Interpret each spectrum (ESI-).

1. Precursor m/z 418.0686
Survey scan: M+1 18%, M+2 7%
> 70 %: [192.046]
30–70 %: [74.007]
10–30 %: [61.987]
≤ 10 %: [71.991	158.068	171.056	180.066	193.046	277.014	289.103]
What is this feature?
Ranked ion formulas (unconfirmed): C16H15F3N3O5S- 0.35. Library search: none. Observed at 2.2 min.

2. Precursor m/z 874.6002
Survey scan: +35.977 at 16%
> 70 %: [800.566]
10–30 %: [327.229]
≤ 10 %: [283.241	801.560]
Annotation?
Best ion formula, uncertain: C50H85NO9P-. Observed at 2.3 min.

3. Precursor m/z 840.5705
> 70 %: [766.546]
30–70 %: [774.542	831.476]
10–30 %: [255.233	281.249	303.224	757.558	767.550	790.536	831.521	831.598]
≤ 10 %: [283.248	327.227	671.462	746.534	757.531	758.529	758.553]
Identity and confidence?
Best ion formula, uncertain: C46H83NO10P-. A better scan would help confirm this. Observed at 2.3 min.

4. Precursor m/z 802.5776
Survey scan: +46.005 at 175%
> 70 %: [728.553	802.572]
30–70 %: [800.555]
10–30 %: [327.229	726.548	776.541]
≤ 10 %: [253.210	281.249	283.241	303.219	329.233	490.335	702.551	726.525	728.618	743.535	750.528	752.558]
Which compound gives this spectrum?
Best ion formula, uncertain: C47H81NO7P-. A better scan would help confirm this. Observed at 2.3 min.

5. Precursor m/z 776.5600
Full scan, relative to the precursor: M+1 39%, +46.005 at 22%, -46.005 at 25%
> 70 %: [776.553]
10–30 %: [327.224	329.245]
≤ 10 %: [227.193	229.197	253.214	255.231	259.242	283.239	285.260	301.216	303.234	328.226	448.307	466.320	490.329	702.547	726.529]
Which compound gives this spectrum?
Best ion formula, uncertain: C45H79NO7P-. Class: Glycerophospholipids. Observed at 2.3 min.

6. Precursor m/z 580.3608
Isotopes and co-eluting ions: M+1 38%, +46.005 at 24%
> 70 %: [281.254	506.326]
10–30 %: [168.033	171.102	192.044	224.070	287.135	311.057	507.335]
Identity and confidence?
Main product ions: 506.326 C25H49NO7P-, 171.102 C9H15O3-. Probably LPC 18:1, C26H52NO7P, as [M+CH3COO]-. Observed at 2.2 min.

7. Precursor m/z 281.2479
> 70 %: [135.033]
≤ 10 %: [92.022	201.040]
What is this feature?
Composition C18H33O2-; not identified further. A better scan would help confirm this. Much of the strong signal is not assigned to this ion. The spectrum may be mixed. Observed at 2.4 min.

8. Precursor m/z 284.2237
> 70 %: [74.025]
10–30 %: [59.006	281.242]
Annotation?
Tentatively Gly-C14:0, CCCCCCCCCCCCCC(=O)NCC(=O)O or a related isomer (C16H31NO3, [M-H]-). Observed at 2.3 min.
Chance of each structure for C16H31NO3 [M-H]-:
Gly-C14:0, CCCCCCCCCCCCCC(=O)NCC(=O)O, p=58%
not listed, p=42%

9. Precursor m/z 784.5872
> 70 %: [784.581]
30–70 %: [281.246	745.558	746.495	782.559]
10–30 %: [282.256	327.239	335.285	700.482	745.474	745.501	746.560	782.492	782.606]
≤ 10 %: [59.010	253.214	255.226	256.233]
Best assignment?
Probably PC 36:2, C44H84NO8P, as [M-H]-. Observed at 2.4 min.

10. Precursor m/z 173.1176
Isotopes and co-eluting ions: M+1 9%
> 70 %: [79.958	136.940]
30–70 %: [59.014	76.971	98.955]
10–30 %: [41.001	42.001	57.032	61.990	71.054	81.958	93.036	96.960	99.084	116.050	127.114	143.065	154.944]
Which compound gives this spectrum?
Best ion formula, uncertain: C9H17O3-. The call may need more than this one scan. Much of the strong signal is not assigned to this ion. Observed at 2.2 min.

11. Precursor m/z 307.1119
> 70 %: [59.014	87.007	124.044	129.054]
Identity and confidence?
Tentatively benzylpenilloic acid, CC1(C)SC(CNC(=O)Cc2ccccc2)NC1C(=O)O (C15H20N2O3S, [M-H]-). A better scan would help confirm this. Observed at 2.3 min.
Chance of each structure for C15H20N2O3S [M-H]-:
benzylpenilloic acid, CC1(C)SC(CNC(=O)Cc2ccccc2)NC1C(=O)O, p=64%
not listed, p=36%

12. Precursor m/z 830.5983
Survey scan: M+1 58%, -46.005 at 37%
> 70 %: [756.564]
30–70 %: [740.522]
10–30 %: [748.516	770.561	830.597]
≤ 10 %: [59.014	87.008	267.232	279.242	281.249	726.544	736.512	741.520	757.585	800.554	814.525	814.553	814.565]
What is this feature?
Composition C45H85NO10P-; not identified further. A better scan would help confirm this. Observed at 2.4 min.

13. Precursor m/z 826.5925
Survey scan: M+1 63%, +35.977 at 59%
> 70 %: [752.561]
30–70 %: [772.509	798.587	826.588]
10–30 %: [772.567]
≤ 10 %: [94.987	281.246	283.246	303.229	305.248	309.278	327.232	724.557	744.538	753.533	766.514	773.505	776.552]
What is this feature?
A weak lead: PC O-36:4, C44H82NO7P, [M+CH3COO]-. A better scan would help confirm this. Observed at 2.4 min.

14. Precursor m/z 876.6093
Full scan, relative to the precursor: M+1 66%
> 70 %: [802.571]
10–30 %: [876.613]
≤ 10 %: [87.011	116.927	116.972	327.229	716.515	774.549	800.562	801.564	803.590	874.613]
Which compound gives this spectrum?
A weak lead: PC O-40:8, C48H82NO7P, [M+CH3COO]-. The selected precursor is its M+2 isotope peak. Observed at 2.3 min.

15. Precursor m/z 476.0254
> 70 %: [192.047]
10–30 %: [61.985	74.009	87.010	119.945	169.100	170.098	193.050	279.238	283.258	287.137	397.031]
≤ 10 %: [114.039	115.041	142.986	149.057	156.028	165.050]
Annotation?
Fragments with one fitting formula: 170.098 C12H12N-, 87.010 C3H3O3-. No confident formula. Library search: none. The spectrum may be mixed. Observed at 2.3 min.

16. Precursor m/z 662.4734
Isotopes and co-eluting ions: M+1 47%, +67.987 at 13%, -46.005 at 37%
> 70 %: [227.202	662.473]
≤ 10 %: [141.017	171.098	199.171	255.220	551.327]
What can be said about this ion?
Composition C35H69NO8P-; not identified further. Class: Glycerophospholipids. A better scan would help confirm this. Observed at 2.2 min.

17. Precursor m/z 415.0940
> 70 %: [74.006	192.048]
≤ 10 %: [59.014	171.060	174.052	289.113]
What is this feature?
Fragments with one fitting formula: 59.014 C2H3O2-. Ranked ion formulas (unconfirmed): C15H19N4O8S- 0.24. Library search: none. Observed at 2.2 min.

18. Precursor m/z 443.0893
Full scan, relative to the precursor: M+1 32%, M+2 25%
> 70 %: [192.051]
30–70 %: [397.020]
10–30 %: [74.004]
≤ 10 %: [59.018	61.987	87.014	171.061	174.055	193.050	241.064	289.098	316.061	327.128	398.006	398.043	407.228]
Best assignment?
Ranked ion formulas (unconfirmed): C16H19N4O9S- 0.17. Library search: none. Observed at 2.2 min.

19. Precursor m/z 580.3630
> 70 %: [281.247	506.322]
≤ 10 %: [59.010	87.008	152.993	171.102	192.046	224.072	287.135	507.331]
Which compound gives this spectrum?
Main product ions: 506.322 C25H49NO7P-, 281.247 C18H33O2-, 224.072 C14H10NO2-. A weak lead: LPC 18:1, C26H52NO7P, [M+CH3COO]-. Observed at 2.2 min.

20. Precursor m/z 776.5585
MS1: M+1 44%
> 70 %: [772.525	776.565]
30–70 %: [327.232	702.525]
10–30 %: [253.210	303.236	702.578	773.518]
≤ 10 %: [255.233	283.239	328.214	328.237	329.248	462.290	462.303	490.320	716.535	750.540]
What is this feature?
Best ion formula, uncertain: C45H79NO7P-. A better scan would help confirm this. Observed at 2.3 min.

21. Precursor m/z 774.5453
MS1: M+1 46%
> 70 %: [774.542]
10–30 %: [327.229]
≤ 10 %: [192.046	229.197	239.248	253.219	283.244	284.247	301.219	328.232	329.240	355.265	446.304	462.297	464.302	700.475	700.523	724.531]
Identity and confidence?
Main product ions: 446.304 C23H45NO5P-, 355.265 C24H35O2-, 327.229 C15H36O5P-, 301.219 C20H29O2-, 283.244 C21H31-. A weak lead: PE O-40:7, C45H78NO7P, [M-H]-. Observed at 2.3 min.

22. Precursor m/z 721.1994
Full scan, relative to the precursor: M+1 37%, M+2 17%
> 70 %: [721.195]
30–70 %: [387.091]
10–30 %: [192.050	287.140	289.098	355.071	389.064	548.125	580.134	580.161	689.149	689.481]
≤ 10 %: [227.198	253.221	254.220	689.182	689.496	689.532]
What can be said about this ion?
Best ion formula, uncertain: C30H34BrN12O5-. A better scan would help confirm this. Observed at 2.2 min.
Chance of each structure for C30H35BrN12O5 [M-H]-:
Brostallicin, C=C(Br)C(=O)Nc1cc(C(=O)Nc2cc(C(=O)Nc3cc(C(=O)Nc4cc(C(=O)NCCNC(=N)N)n(C)c4)n(C)c3)n(C)c2)n(C)c1, p=18%
not listed, p=82%

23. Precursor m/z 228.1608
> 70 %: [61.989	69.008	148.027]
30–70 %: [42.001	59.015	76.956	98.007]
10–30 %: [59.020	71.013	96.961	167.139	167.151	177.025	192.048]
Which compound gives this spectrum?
Best ion formula, uncertain: C12H22NO3-. Much of the strong signal is not assigned to this ion. The spectrum may be mixed. Observed at 2.1 min.

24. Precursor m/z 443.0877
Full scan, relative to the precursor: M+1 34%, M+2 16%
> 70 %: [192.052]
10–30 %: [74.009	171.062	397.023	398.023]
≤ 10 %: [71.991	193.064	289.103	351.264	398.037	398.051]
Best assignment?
Ranked ion formulas (unconfirmed): C16H19N4O9S- 0.21. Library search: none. Observed at 2.2 min.

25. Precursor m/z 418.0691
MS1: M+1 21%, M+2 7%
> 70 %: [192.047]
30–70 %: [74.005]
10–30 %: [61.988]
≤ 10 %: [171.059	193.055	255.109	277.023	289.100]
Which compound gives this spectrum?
Ranked ion formulas (unconfirmed): C16H15F3N3O5S- 0.40. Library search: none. Observed at 2.3 min.

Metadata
Organism or sample type: Homo sapiens
Acquired on: ABI Sciex 6600 TripleTOF
Study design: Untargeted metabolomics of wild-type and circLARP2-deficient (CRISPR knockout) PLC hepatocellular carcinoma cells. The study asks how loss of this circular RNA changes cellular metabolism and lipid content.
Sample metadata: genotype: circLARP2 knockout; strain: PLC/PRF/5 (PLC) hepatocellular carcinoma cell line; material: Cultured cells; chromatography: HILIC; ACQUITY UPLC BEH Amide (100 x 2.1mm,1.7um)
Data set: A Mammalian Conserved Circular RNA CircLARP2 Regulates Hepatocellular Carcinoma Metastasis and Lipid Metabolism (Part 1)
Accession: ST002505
